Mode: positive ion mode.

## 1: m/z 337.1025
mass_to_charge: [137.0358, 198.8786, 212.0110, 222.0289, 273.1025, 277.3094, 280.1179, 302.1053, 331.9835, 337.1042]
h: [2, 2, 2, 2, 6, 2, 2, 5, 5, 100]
Best ion formula, uncertain: C18H18NaO5+. Another ion of the same compound would help confirm this. Eluted at 136 s.

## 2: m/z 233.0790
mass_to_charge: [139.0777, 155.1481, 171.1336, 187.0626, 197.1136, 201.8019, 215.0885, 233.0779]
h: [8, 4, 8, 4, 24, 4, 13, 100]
Best ion formula, uncertain: C11H14NaO4+. This scan alone may not settle the call. Eluted at 142 s.

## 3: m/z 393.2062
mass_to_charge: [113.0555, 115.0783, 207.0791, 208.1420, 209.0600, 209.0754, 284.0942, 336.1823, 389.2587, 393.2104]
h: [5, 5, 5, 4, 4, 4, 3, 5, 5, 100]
The ion is C16H34NaO9+. Another ion of the same compound would help confirm this. Eluted at 146 s.

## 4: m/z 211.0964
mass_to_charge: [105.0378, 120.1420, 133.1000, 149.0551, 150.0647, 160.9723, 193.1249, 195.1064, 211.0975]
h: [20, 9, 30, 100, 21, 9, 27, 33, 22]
The ion is C11H15O4+. This scan alone may not settle the call. Much of the strong signal is not assigned to this ion. Eluted at 147 s.

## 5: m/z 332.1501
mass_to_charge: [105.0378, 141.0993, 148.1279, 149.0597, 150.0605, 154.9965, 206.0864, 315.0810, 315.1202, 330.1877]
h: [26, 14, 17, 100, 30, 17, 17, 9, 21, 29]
Likely formula C18H18O5 ([M+NH4]+, ion C18H22NO5+). This scan alone may not settle the call. Eluted at 157 s.
Structure candidates for C18H18O5 [M+NH4]+, most likely first: Diethylene glycol dibenzoate, O=C(OCCOCCOC(=O)c1ccccc1)c1ccccc1 (0.32); something else (0.68)
Annotated peaks: 149.0597 = C9H9O2+; 315.1202 = C18H19O5+

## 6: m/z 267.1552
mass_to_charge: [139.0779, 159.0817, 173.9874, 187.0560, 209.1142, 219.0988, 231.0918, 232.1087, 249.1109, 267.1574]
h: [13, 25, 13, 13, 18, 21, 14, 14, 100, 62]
Best ion formula, uncertain: C15H23O4+. This scan alone may not settle the call. Much of the strong signal is not assigned to this ion. Eluted at 160 s.

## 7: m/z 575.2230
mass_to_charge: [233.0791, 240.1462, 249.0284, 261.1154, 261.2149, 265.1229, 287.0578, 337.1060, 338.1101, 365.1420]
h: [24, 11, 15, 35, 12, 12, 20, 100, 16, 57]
Likely formula C31H36O9 ([M+Na]+, ion C31H36NaO9+). This scan alone may not settle the call. Eluted at 166 s.
Annotated peaks: 287.0578 = C15H11O6+; 365.1420 = C22H21O5+

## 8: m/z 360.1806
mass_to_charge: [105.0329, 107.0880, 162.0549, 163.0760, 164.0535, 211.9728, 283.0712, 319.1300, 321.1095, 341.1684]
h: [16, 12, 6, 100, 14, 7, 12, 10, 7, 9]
Best ion formula, uncertain: C20H26NO5+. Eluted at 168 s.
Annotated peaks: 105.0329 = C7H5O+; 162.0549 = C9H8NO2+; 163.0760 = C10H11O2+

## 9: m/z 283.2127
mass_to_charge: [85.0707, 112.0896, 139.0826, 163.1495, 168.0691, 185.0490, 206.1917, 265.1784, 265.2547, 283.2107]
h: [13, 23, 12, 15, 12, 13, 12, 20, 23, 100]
Fragments with one fitting formula: 163.1495 C12H19+. Eluted at 171 s.

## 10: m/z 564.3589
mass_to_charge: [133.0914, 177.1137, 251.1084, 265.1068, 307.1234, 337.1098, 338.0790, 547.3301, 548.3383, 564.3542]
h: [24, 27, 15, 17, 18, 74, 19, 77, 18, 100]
Best ion formula, uncertain: C24H54NO13+. This scan alone may not settle the call. Eluted at 172 s.

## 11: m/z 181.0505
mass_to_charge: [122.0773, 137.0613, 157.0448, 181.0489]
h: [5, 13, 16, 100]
Best ion formula, uncertain: C9H9O4+. This scan alone may not settle the call. Eluted at 174 s.

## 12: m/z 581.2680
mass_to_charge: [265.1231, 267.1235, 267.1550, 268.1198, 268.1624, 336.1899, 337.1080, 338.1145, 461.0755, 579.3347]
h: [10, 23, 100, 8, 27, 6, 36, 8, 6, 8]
Best ion formula, uncertain: C31H42NaO9+. This scan alone may not settle the call. Eluted at 177 s.
Annotated peaks: 265.1231 = C18H17O2+; 267.1550 = C13H24NaO4+

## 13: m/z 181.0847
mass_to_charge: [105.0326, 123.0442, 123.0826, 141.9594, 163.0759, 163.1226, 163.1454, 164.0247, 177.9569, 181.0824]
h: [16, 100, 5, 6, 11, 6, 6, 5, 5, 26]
Best ion formula, uncertain: C10H13O3+. Eluted at 211 s.
Structure candidates for C10H12O3 [M+H]+, most likely first: 4-(3,4-dihydroxyphenyl)butan-2-one, CC(=O)CCc1ccc(O)c(O)c1 (0.11); CCC1OC1c1ccc(=O)oc1C (0.04); something else (0.85)
Annotated peaks: 105.0326 = C7H5O+; 123.0442 = C7H7O2+; 163.0759 = C10H11O2+

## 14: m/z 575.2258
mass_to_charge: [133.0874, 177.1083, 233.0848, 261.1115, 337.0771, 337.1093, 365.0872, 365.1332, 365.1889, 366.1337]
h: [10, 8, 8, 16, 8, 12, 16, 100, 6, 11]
Likely formula C31H36O9 ([M+Na]+, ion C31H36NaO9+). This scan alone may not settle the call. Eluted at 212 s.
Annotated peaks: 337.1093 = C20H17O5+; 365.1332 = C20H22NaO5+

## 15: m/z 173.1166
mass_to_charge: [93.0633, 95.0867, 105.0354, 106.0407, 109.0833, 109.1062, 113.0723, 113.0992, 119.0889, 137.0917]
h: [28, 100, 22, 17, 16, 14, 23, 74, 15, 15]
The ion is C9H17O3+. This scan alone may not settle the call. Much of the strong signal is not assigned to this ion. Eluted at 216 s.

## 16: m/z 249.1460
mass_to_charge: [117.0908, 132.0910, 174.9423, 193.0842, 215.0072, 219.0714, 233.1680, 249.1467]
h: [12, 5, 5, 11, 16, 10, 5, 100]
Best ion formula, uncertain: C15H21O3+. This scan alone may not settle the call. Eluted at 219 s.

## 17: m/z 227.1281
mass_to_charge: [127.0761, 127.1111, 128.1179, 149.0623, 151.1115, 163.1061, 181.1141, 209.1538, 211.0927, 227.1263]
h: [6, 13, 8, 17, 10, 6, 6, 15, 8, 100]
The ion is C12H19O4+. This scan alone may not settle the call. Eluted at 221 s.

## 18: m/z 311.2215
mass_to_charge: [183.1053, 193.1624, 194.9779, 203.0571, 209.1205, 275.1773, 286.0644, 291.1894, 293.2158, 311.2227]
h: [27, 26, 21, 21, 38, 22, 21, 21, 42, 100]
Best ion formula, uncertain: C18H31O4+. This scan alone may not settle the call. Much of the strong signal is not assigned to this ion. Eluted at 226 s.

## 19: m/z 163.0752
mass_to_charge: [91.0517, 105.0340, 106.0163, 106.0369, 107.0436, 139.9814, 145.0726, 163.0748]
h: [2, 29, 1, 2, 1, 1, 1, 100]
The ion is C10H11O2+. This scan alone may not settle the call. Eluted at 238 s.
Structure candidates for C10H10O2 [M+H]+, most likely first: Allyl benzoate, C=CCOC(=O)c1ccccc1 (0.26); Benzoylacetone, CC(=O)CC(=O)c1ccccc1 (0.16); cyclopropyl benzoate, O=C(OC1CC1)c1ccccc1 (0.05); 2-(oxiran-2-yl)-1-phenylethanone, O=C(CC1CO1)c1ccccc1 (0.03); something else (0.50)
Annotated peaks: 105.0340 = C7H5O+; 163.0748 = C10H11O2+ precursor

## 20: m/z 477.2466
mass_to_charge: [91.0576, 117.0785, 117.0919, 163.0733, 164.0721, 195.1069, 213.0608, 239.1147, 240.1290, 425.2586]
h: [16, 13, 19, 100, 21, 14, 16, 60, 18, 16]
The ion is C26H37O8+. This scan alone may not settle the call. Much of the strong signal is not assigned to this ion. Eluted at 245 s.

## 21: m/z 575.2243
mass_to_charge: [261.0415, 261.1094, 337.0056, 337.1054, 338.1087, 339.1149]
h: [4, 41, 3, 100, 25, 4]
Best ion formula, uncertain: C31H36NaO9+. Eluted at 246 s.

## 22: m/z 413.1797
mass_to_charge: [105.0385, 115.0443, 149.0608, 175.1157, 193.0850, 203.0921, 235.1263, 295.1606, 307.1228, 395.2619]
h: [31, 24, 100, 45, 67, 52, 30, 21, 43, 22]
No confident match or formula. Eluted at 255 s.

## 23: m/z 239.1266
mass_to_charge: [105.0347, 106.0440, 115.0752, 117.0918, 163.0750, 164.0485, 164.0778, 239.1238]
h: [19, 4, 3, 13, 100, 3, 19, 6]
Likely formula C13H18O4 ([M+H]+, ion C13H19O4+). Likely class: Benzene and substituted derivatives. This scan alone may not settle the call. Eluted at 258 s.
Structure candidates for C13H18O4 [M+H]+, most likely first: 1-(2-hydroxypropoxy)propan-2-yl benzoate, CC(O)COCC(C)OC(=O)c1ccccc1 (0.17); 1-(1-hydroxypropan-2-yloxy)propan-2-yl benzoate, CC(CO)OCC(C)OC(=O)c1ccccc1 (0.08); 2-(2-hydroxypropoxy)propyl benzoate, CC(O)COC(C)COC(=O)c1ccccc1 (0.08); 3-(3-hydroxypropoxy)propyl benzoate, O=C(OCCCOCCCO)c1ccccc1 (0.05); 2-(1-hydroxypropan-2-yloxy)propyl benzoate, CC(CO)OC(C)COC(=O)c1ccccc1 (0.04); something else (0.58)
Annotated peaks: 105.0347 = C7H5O+; 117.0918 = C6H13O2+; 163.0750 = C10H11O2+

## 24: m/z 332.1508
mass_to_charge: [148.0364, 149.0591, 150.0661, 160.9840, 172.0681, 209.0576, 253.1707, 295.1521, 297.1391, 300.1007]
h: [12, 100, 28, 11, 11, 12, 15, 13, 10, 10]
Likely formula C18H18O5 ([M+NH4]+, ion C18H22NO5+). This scan alone may not settle the call. Eluted at 261 s.
Structure candidates for C18H18O5 [M+NH4]+, most likely first: Diethylene glycol dibenzoate, O=C(OCCOCCOC(=O)c1ccccc1)c1ccccc1 (0.43); something else (0.57)
Annotated peaks: 149.0591 = C9H9O2+

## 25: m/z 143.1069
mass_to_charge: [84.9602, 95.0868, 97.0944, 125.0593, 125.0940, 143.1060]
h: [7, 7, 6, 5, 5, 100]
Best ion formula, uncertain: C8H15O2+. Eluted at 266 s.

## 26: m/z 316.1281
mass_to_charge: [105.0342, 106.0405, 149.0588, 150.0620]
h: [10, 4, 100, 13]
Best ion formula, uncertain: C18H19O5+. The selected precursor is its M+1 isotope peak. Eluted at 270 s.

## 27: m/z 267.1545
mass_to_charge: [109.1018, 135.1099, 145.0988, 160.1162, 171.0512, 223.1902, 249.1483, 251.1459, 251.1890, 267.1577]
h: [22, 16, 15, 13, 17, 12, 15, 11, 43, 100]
Fragments with one fitting formula: 109.1018 C8H13+. Eluted at 276 s.

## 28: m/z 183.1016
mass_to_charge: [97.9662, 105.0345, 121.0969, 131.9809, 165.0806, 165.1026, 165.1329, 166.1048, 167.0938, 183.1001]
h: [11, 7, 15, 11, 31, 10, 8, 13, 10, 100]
Best ion formula, uncertain: C10H15O3+. This scan alone may not settle the call. Eluted at 280 s.

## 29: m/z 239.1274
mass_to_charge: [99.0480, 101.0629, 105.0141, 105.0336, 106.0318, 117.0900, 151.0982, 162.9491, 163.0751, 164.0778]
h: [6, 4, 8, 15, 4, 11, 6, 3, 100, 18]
Likely formula C13H18O4 ([M+H]+, ion C13H19O4+). Likely class: Benzene and substituted derivatives. This scan alone may not settle the call. Eluted at 281 s.
Structure candidates for C13H18O4 [M+H]+, most likely first: 1-(2-hydroxypropoxy)propan-2-yl benzoate, CC(O)COCC(C)OC(=O)c1ccccc1 (0.17); 1-(1-hydroxypropan-2-yloxy)propan-2-yl benzoate, CC(CO)OCC(C)OC(=O)c1ccccc1 (0.08); 2-(2-hydroxypropoxy)propyl benzoate, CC(O)COC(C)COC(=O)c1ccccc1 (0.08); 3-(3-hydroxypropoxy)propyl benzoate, O=C(OCCCOCCCO)c1ccccc1 (0.05); 2-(1-hydroxypropan-2-yloxy)propyl benzoate, CC(CO)OC(C)COC(=O)c1ccccc1 (0.04); something else (0.58)
Annotated peaks: 105.0336 = C7H5O+; 117.0900 = C6H13O2+; 151.0982 = C6H15O4+; 163.0751 = C10H11O2+

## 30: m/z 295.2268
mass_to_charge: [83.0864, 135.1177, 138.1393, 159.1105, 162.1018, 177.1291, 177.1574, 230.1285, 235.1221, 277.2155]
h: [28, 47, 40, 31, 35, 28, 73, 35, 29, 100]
Best ion formula, uncertain: C18H31O3+. Much of the strong signal is not assigned to this ion. Eluted at 281 s.

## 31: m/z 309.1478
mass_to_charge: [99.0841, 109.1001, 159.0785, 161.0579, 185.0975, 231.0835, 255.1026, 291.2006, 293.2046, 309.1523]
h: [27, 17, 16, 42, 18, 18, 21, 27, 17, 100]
Unknown. Eluted at 288 s.

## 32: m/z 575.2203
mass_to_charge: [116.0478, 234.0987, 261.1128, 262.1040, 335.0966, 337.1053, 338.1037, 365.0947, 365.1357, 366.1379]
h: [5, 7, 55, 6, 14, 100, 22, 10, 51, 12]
Likely formula C31H36O9 ([M+Na]+, ion C31H36NaO9+). Eluted at 297 s.

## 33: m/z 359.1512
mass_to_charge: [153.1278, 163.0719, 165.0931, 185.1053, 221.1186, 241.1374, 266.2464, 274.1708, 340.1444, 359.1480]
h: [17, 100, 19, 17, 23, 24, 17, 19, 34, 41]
Best ion formula, uncertain: C20H23O6+. This scan alone may not settle the call. Much of the strong signal is not assigned to this ion. Eluted at 300 s.

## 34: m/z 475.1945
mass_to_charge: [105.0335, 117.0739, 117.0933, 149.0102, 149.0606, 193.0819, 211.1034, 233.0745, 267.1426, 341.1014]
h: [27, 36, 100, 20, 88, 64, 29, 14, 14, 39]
Best ion formula, uncertain: C25H31O9+. Another ion of the same compound would help confirm this. Much of the strong signal is not assigned to this ion. Eluted at 306 s.

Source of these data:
Sample origin: Homo sapiens
Mass spectrometer: maXis
Preparation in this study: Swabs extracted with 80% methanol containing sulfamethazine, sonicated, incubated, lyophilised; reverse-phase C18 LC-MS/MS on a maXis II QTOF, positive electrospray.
Material: skin swab
Extract: 80% methanol
Treatment: decomposition of donor body outdoors
Clinical group: deceased
Method: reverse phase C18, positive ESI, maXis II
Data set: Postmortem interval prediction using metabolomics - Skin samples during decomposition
